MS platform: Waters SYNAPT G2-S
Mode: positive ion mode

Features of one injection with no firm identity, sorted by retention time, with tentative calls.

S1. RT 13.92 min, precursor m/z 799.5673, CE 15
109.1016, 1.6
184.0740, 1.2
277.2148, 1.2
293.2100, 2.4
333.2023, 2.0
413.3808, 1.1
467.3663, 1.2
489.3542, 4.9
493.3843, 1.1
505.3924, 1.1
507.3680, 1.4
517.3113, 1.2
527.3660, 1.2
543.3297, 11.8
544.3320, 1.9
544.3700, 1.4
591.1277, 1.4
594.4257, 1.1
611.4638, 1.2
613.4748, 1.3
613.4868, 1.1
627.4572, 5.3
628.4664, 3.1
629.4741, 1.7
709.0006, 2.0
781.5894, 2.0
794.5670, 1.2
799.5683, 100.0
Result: Formula: undetermined. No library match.

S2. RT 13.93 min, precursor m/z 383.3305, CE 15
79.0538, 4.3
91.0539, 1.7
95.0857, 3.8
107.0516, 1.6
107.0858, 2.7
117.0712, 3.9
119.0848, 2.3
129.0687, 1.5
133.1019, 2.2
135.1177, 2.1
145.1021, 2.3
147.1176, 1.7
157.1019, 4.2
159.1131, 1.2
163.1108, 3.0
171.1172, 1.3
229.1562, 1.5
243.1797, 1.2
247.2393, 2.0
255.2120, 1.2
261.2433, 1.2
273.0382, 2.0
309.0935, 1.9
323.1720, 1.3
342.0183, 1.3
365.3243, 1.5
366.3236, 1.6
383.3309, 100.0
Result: Ion formula probably C27H43O+. Class: Steroids and steroid derivatives.
Ranked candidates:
alfacalcidol, C=C1C(=CC=C2CCCC3(C)C2CCC3C(C)CCCC(C)C)CC(O)CC1O as [M+H-H2O]+ (8%)
cholest-5-ene-3beta,7alpha,26-triol, CC(CO)CCCC(C)C1CCC2C3C(O)C=C4CC(O)CCC4(C)C3CCC12C as [M+H-2H2O]+ (5%)
16alpha,27-dihydroxycholesterol, CC(CO)CCCC(C)C1C(O)CC2C3CC=C4CC(O)CCC4(C)C3CCC21C as [M+H-2H2O]+ (4%)
not listed (83%)
Peaks:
79.0538 C6H7+
91.0539 C7H7+
95.0857 C7H11+
107.0858 C8H11+
117.0712 C9H9+
119.0848 C9H11+
129.0687 C10H9+
133.1019 C10H13+
135.1177 C10H15+
145.1021 C11H13+
147.1176 C11H15+
157.1019 C12H13+
163.1108 C11H15O+
171.1172 C13H15+
229.1562 C16H21O+
247.2393 C18H31+
255.2120 C19H27+
383.3309 precursor

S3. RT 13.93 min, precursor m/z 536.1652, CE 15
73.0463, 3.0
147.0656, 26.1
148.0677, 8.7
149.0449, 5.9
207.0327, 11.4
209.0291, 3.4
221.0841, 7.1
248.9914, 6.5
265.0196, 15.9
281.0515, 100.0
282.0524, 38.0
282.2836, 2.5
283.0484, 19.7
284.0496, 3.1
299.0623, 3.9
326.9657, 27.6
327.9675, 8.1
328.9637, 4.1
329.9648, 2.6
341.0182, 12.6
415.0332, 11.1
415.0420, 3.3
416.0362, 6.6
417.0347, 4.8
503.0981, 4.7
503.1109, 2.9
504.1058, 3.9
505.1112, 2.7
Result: Likely siloxane background ion.

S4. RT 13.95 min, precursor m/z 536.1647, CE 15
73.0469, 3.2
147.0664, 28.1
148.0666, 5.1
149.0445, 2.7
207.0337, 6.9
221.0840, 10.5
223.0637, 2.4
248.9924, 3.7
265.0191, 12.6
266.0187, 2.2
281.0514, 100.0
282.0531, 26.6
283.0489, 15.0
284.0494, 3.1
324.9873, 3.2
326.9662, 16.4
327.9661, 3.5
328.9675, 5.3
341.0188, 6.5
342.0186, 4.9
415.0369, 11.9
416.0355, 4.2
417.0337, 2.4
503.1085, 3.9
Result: Likely siloxane background ion.

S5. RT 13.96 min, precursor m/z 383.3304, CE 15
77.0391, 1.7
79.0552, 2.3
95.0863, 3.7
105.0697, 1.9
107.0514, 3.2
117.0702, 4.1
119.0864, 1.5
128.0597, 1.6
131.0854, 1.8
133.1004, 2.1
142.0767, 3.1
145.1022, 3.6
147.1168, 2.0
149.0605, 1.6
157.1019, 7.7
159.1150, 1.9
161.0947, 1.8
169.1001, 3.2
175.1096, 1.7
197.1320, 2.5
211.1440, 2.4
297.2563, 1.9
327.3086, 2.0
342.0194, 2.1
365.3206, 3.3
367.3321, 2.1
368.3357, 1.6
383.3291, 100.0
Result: Likely formula C27H44O2 ([M+H-H2O]+, ion C27H43O+). This scan alone may not settle the call.
Ranked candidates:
alfacalcidol, C=C1C(=CC=C2CCCC3(C)C2CCC3C(C)CCCC(C)C)CC(O)CC1O as [M+H-H2O]+ (43%)
CC(C)CCCC(C)C1CCC2C3=CC=C4CC(=O)CCC4(C)C3CCC21C as [M+H]+ (10%)
7-Oxocholesterol, CC(C)CCCC(C)C1CCC2C3C(=O)C=C4CC(O)CCC4(C)C3CCC12C as [M+H-H2O]+ (9%)
4beta,7alpha-dihydroxycholesterol, CC(C)CCCC(C)C1CCC2C3C(O)C=C4C(O)C(O)CCC4(C)C3CCC12C as [M+H-2H2O]+ (3%)
not listed (35%)
Peaks:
77.0391 C6H5+
79.0552 C6H7+
95.0863 C7H11+
105.0697 C8H9+
117.0702 C9H9+
119.0864 C9H11+
131.0854 C10H11+
133.1004 C10H13+
145.1022 C11H13+
147.1168 C11H15+
157.1019 C12H13+
159.1150 C12H15+
161.0947 C11H13O+
169.1001 C13H13+
175.1096 C12H15O+
197.1320 C15H17+
297.2563 C22H33+ (loss of C5H10O)
365.3206 C27H41+ (loss of H2O)
383.3291 precursor

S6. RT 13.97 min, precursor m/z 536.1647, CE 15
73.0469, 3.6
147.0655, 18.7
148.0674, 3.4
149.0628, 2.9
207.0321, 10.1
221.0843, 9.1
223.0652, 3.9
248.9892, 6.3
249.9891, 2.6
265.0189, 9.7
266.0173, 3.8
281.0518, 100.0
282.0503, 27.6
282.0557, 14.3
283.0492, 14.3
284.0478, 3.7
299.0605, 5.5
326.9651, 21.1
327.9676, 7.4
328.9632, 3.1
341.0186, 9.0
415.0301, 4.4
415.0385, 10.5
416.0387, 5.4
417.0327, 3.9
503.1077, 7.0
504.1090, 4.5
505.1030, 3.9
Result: Likely siloxane background ion.

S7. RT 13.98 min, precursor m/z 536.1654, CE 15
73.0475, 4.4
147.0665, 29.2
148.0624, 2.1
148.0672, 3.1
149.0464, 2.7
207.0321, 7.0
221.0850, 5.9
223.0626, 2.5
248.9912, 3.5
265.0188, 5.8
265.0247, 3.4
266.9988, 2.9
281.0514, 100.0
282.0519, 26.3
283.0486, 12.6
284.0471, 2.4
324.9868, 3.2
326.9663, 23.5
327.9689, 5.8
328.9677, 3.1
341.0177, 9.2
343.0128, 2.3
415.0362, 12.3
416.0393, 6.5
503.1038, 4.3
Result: Likely siloxane background ion.

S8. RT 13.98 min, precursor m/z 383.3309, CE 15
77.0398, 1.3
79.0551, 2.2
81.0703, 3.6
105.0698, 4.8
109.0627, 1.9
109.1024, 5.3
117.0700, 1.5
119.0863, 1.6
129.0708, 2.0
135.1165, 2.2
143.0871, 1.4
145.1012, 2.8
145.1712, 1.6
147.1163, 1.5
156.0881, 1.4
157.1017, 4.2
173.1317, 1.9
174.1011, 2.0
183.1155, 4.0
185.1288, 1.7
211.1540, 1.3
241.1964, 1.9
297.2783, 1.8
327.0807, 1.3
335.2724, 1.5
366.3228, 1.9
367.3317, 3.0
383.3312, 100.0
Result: Ion formula probably C27H43O+.
Peaks:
77.0398 C6H5+
79.0551 C6H7+
81.0703 C6H9+
105.0698 C8H9+
109.0627 C7H9O+
109.1024 C8H13+
117.0700 C9H9+
119.0863 C9H11+
129.0708 C10H9+
135.1165 C10H15+
145.1012 C11H13+
147.1163 C11H15+
157.1017 C12H13+
173.1317 C13H17+
183.1155 C14H15+
241.1964 C18H25+
335.2724 C25H35+ (loss of C2H8O)
383.3312 precursor
